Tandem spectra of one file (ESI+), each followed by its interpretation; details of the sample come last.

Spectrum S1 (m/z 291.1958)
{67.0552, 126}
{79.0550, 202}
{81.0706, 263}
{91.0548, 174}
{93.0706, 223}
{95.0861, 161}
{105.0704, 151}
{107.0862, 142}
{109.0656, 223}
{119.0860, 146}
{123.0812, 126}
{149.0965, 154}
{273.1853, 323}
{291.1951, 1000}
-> Losses from the precursor: H2O to 273.1853. Small ions: 149.0965 C10H13O+, 123.0812 C8H11O+, 119.0860 C9H11+, 109.0656 C7H9O+, 107.0862 C8H11+, 105.0704 C8H9+, 95.0861 C7H11+, 93.0706 C7H9+, 91.0548 C7H7+, 81.0706 C6H9+, 79.0550 C6H7+. Retention time: 714 s.

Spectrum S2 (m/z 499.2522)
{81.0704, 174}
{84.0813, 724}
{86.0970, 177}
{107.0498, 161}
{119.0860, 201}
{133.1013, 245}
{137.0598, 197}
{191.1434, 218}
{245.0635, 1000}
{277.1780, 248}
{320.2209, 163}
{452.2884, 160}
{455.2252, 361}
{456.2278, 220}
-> Small ions: 119.0860 C9H11+, 107.0498 C7H7O+, 86.0970 C5H12N+, 84.0813 C5H10N+, 81.0704 C6H9+. Retention time: 718 s.

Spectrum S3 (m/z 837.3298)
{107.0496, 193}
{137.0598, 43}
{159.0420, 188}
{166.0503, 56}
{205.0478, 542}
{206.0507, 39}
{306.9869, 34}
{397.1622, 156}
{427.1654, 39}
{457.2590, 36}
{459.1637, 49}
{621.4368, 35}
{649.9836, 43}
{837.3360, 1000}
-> Small ions: 166.0503 C8H8NO3+, 107.0496 C7H7O+. Retention time: 737 s.

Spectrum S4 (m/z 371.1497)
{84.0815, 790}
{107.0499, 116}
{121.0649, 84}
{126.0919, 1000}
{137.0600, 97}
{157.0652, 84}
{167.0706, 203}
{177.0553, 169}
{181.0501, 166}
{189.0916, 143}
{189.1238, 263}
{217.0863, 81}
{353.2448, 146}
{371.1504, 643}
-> Small ions: 157.0652 C11H9O+, 126.0919 C7H12NO+, 107.0499 C7H7O+, 84.0815 C5H10N+. Retention time: 758 s.

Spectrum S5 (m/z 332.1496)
{87.0448, 231} (C4H7O2+)
{103.0396, 210} (C4H7O3+)
{156.0812, 196} (C11H10N+)
{167.0714, 107} (C9H11O3+)
{168.0811, 205} (C12H10N+)
{224.1075, 245} (C15H14NO+)
{236.1077, 167} (C16H14NO+ (loss of C2H8O4))
{242.1184, 359} (C15H16NO2+ (loss of C3H6O3))
{243.1217, 105}
{254.1183, 453} (C16H16NO2+ (loss of C2H6O3))
{255.1219, 112}
{272.1286, 366} (C16H18NO3+ (loss of C2H4O2))
{296.1292, 135} (C18H18NO3+ (loss of 2 H2O))
{332.1503, 1000} (precursor)
-> Ion C18H22NO5+, likely [M+H]+ of C18H21NO5; structure open. Retention time: 717 s.

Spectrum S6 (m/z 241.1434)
{81.0342, 1000} (C5H5O+)
{81.0706, 484} (C6H9+)
{85.0653, 281} (C5H9O+)
{93.0373, 615}
{93.0706, 326} (C7H9+)
{95.0862, 455} (C7H11+)
{96.0814, 293}
{109.1016, 353} (C8H13+)
{110.0605, 305}
{121.1018, 438} (C9H13+)
{163.0869, 301}
{177.1644, 302}
{200.1439, 465}
{224.0921, 305}
-> Ion C13H21O4+, likely [M+H]+ of C13H20O4; structure open. Retention time: 760 s.

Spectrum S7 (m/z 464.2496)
{85.0290, 66} (C4H5O2+)
{107.0498, 1000} (C7H7O+)
{107.0860, 64} (C8H11+)
{133.0651, 103} (C9H9O+)
{135.1171, 124} (C10H15+)
{136.0619, 166}
{137.0601, 741} (C8H9O2+)
{163.0761, 70} (C10H11O2+)
{175.0765, 262} (C11H11O2+)
{251.1073, 63} (C17H15O2+)
{311.1288, 302}
{323.1285, 105}
{341.1385, 184}
{348.1464, 107} (C18H22NO6+)
-> Ion formula probably C21H38NO10+. The call may need more than this one scan. Retention time: 724 s.

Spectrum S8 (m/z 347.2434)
{67.0551, 309} (C5H7+)
{69.0708, 309} (C5H9+)
{79.0551, 249} (C6H7+)
{81.0707, 507} (C6H9+)
{83.0864, 226} (C6H11+)
{91.0549, 222} (C7H7+)
{93.0705, 362} (C7H9+)
{95.0862, 405} (C7H11+)
{107.0860, 306} (C8H11+)
{125.0966, 815} (C8H13O+)
{275.2013, 492} (C18H27O2+ (loss of H8O4))
{293.2119, 1000} (C18H29O3+ (loss of 3 H2O))
{294.2158, 296}
{311.2222, 625}
-> Ion C18H35O6+, likely [M+H]+ of C18H34O6; structure open. Retention time: 718 s.

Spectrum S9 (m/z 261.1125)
{57.0707, 30}
{81.0707, 76} (C6H9+)
{88.0764, 28}
{91.0549, 90} (C7H7+)
{105.0704, 37}
{106.0502, 35}
{137.0601, 1000} (C8H9O2+)
{138.0639, 176}
{149.0233, 70} (C8H5O3+)
{151.0757, 158} (C9H11O2+)
{156.1752, 382}
{200.2015, 144}
{244.1184, 32}
{261.1117, 103} (precursor)
-> Ion C15H17O4+, likely [M+H]+ of C15H16O4; structure open. Retention time: 760 s.

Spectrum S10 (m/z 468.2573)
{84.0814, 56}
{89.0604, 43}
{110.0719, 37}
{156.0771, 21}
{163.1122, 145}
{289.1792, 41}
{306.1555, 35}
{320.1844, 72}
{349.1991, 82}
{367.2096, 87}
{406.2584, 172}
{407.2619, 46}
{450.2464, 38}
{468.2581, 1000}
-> Small ions: 163.1122 C11H15O+, 156.0771 C6H10N3O2+, 110.0719 C5H8N3+, 89.0604 C4H9O2+, 84.0814 C5H10N+. Retention time: 735 s.

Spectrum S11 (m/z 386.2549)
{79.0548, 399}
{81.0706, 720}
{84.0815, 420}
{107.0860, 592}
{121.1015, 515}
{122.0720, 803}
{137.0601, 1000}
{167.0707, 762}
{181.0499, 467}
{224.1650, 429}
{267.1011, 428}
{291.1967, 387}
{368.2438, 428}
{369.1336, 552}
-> Small ions: 122.0720 C6H8N3+, 121.1015 C9H13+, 107.0860 C8H11+, 84.0815 C5H10N+, 81.0706 C6H9+, 79.0548 C6H7+. Retention time: 731 s.

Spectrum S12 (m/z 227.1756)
{93.0706, 155} (C7H9+)
{95.0863, 229} (C7H11+)
{96.0450, 125} (C5H6NO+)
{96.0814, 136} (C6H10N+)
{99.0447, 145} (C5H7O2+)
{100.1128, 1000} (C6H14N+)
{107.0863, 133} (C8H11+)
{114.0918, 141} (C6H12NO+)
{123.0807, 127} (C8H11O+)
{135.1172, 135} (C10H15+ (loss of C2H8N2O2))
{167.0709, 305}
{181.1228, 477} (C11H17O2+ (loss of CH6N2))
{209.1676, 216}
{227.1762, 719} (precursor)
-> Ion formula probably C12H23N2O2+. Retention time: 717 s.
Possible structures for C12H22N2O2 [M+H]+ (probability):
  1,8-diazacyclotetradeca-7,14-diene-7,14-diol, OC1=NCCCCCC(O)=NCCCCC1 0.14
  something else 0.86

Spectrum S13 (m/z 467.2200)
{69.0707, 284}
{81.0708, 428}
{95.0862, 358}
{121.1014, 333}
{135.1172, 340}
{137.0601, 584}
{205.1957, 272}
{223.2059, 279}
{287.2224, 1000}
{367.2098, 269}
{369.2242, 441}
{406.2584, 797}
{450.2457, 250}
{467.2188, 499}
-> Small ions: 135.1172 C10H15+, 121.1014 C9H13+, 95.0862 C7H11+, 81.0708 C6H9+, 69.0707 C5H9+. Retention time: 756 s.

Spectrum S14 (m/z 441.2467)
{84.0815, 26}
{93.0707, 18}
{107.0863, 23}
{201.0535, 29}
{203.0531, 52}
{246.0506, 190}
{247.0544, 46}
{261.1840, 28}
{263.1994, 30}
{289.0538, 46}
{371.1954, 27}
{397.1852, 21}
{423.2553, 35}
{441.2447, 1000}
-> Losses from the precursor: C6H12O6 to 261.1840. Small ions: 107.0863 C8H11+, 93.0707 C7H9+, 84.0815 C5H10N+. Retention time: 744 s.

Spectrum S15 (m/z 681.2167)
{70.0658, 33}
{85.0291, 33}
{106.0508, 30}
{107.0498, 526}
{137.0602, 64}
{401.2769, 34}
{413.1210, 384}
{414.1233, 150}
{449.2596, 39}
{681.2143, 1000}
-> Small ions: 107.0498 C7H7O+, 106.0508 C3H8NO3+, 85.0291 C4H5O2+, 70.0658 C4H8N+. Retention time: 753 s.

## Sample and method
Sample origin: Cyrtopodium glutiniferum
Instrument: Q Exactive Plus
Preparation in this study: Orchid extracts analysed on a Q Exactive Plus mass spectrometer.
Title: Cyrtopodium glutiniferum Atlantic Forest
